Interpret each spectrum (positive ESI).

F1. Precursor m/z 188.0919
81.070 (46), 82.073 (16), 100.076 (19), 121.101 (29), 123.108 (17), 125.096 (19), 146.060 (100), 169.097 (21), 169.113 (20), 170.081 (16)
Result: Likely formula C8H13NO4 ([M+H]+, ion C8H14NO4+). RT 41 s.

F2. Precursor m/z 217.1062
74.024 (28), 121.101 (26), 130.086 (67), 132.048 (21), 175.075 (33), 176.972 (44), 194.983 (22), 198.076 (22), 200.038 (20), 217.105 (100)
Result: No confident match or formula. RT 41 s.

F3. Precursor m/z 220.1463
69.034 (6, C4H5O+), 80.026 (15, C2H7ClN+), 81.070 (5, C6H9+), 85.065 (5, C5H9O+), 111.044 (10), 120.058 (52, C5H11ClN+), 123.117 (8, C9H15+ loss of C2H8ClNO), 175.075 (11), 203.070 (7), 220.147 (100, C11H23ClNO+ (precursor))
Result: Likely formula C11H22ClNO ([M+H]+, ion C11H23ClNO+). RT 42 s.
Possible structures for C11H22ClNO [M+H]+ (probability): 17% CC1(C)CC(O)CC(C)(C)N1CCCl (in silico); 83% other

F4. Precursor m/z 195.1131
70.065 (27, C4H8N+), 81.034 (16, C5H5O+), 135.044 (16, C8H7O2+ loss of C2H8N2), 149.060 (26, C9H9O2+ loss of CH6N2), 150.091 (17, C9H12NO+ loss of CH3NO), 163.073 (17), 165.088 (38), 177.055 (45), 178.086 (63, C10H12NO2+ loss of NH3), 195.113 (100, C10H15N2O2+ (precursor))
Result: Ion formula probably C10H15N2O2+. RT 43 s.
Possible structures for C10H14N2O2 [M+H]+ (probability): 22% O=C1C2CCCN2C(=O)C2CCCN12; 5% C=CCC1NC(=O)C2CCCN2C1=O; 73% other

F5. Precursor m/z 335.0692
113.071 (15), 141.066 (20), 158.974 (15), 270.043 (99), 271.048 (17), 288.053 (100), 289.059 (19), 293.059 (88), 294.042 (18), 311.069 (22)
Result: Neutral losses: C2H2O to 293.059. By mass alone: 141.066 C6H9N2O2+, 113.071 C5H9N2O+. RT 43 s.

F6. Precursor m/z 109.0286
53.039 (19, C4H5+ loss of C2O2), 67.054 (7), 77.999 (1), 79.054 (1), 81.034 (40, C5H5O+ loss of CO), 81.070 (4), 82.037 (2), 87.004 (12), 96.009 (1), 109.029 (100, C6H5O2+ (precursor))
Result: Tentatively 5-Hydroxymethyl-2-furancarboxaldehyde, O=Cc1ccc(CO)o1 or a related isomer (C6H6O3, [M+H-H2O]+). RT 44 s.
Possible structures (probability): 27% 5-Hydroxymethyl-2-furancarboxaldehyde, O=Cc1ccc(CO)o1 as [M+H-H2O]+; 4% 1,4-benzoquinone, O=C1C=CC(=O)C=C1 as [M+H]+; 69% other

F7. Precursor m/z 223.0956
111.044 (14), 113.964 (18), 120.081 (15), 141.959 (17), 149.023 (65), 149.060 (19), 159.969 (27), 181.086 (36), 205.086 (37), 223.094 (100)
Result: Neutral losses: H2O to 205.086, C2H2O to 181.086. By mass alone: 120.081 C8H10N+, 111.044 C6H7O2+. Often a marker: 120.081 (phenylalanine immonium); isomers are possible. RT 44 s.

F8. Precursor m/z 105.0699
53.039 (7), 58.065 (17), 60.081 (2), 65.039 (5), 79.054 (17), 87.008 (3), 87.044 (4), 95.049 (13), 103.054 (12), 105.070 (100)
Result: Composition C8H9+; not identified further. Possibly formed in the source. RT 44 s.

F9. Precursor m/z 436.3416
57.070 (15, C4H9+), 71.086 (27, C5H11+), 81.070 (5, C6H9+), 93.070 (5, C7H9+), 149.024 (100, C8H5O3+), 150.026 (6), 158.973 (5), 167.034 (15, C8H7O4+), 270.044 (32), 288.053 (40)
Result: Likely formula C26H42O4 ([M+NH4]+, ion C26H46NO4+). RT 44 s.
Possible structures for C26H42O4 [M+NH4]+ (probability): 11% Dinonyl phthalate, CCCCCCCCCOC(=O)c1ccccc1C(=O)OCCCCCCCCC; 5% Octyl decyl phthalate, CCCCCCCCCCOC(=O)c1ccccc1C(=O)OCCCCCCCC; 4% 1-O-heptyl 2-O-undecyl benzene-1,2-dicarboxylate, CCCCCCCCCCCOC(=O)c1ccccc1C(=O)OCCCCCCC; 3% bis(2-ethylheptyl) benzene-1,2-dicarboxylate, CCCCCC(CC)COC(=O)c1ccccc1C(=O)OCC(CC)CCCCC; 77% other

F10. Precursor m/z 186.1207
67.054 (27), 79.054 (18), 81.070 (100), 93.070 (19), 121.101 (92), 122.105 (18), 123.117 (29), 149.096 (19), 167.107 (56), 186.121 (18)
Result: Likely formula C10H16O3 ([M+H]+, ion C10H17O3+). The selected precursor is its M+1 isotope peak. RT 45 s.

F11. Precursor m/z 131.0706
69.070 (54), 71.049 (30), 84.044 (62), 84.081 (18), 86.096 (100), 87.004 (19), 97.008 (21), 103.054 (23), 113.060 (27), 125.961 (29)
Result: Neutral losses: H2O to 113.060, C2H4O2 to 71.049. By mass alone: 113.060 C6H9O2+, 84.044 C4H6NO+, 71.049 C4H7O+, 69.070 C5H9+. Often a marker: 84.044 (glutamate or glutamine fragment); isomers are possible. RT 48 s.

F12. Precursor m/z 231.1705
55.055 (5, C4H7+), 72.081 (100, C4H10N+), 86.096 (69, C5H12N+), 87.100 (3), 118.086 (3), 132.102 (9, C6H14NO2+ loss of C5H9NO), 151.073 (10), 181.083 (3), 185.165 (5, C10H21N2O+ loss of CH2O2), 231.171 (12, C11H23N2O3+ (precursor))
Result: Likely formula C11H22N2O3 ([M+H]+, ion C11H23N2O3+). RT 48 s.
Possible structures for C11H22N2O3 [M+H]+ (probability): 14% Valylleucine, CC(C)CC(NC(=O)C(N)C(C)C)C(=O)O; 6% ValylIsoleucine, CCC(C)C(NC(=O)C(N)C(C)C)C(=O)O; 80% other

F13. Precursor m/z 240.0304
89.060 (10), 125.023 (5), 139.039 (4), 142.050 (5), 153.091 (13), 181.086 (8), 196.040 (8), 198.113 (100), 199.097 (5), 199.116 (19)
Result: Ion formula probably C8H11NNaO4S+. Another ion of the same compound would help confirm this. Much of the strong signal is not assigned to this ion. RT 50 s.

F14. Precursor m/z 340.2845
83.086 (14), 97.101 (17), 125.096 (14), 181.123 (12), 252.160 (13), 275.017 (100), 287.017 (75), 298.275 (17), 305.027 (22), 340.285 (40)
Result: Composition C20H38NO3+; not identified further. A better scan would help confirm this. Much of the strong signal is not assigned to this ion. RT 50 s.

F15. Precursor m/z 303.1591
113.060 (55, C6H9O2+), 158.060 (9), 163.087 (9), 163.112 (9, C11H15O+), 181.050 (22, C9H9O4+), 219.032 (9), 248.104 (28, C14H16O4+•), 273.019 (33), 285.019 (20), 303.159 (100, C18H23O4+ (precursor))
Result: Ion formula probably C18H23O4+. RT 51 s.
Possible structures for C18H22O4 [M+H]+ (probability): 16% prosolanapyrone III, CC=CC=CCCCCC=Cc1cc(OC)c(C=O)c(=O)o1; 15% Solanapyrone A, COc1cc(C2C(C)C=CC3CCCCC32)oc(=O)c1C=O; 69% other

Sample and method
Sample origin: Alternaria
Mass spectrometer: Q Exactive
Run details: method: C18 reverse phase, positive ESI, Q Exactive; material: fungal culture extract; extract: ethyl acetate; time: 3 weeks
Study: Chemical and Genetic Fungal Diversity
